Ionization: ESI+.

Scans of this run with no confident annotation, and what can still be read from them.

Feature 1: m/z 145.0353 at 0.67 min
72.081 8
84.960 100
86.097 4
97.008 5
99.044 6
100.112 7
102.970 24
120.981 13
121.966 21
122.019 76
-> Small ions: 99.044 C5H7O2+.

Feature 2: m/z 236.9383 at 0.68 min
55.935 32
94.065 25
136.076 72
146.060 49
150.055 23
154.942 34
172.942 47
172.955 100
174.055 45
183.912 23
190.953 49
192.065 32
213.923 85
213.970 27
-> Reads as inorganic or metal-containing ion. Confidence 0.80.

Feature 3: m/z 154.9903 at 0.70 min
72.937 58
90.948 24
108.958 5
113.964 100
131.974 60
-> Reads as inorganic or metal-containing ion. Confidence 0.80.
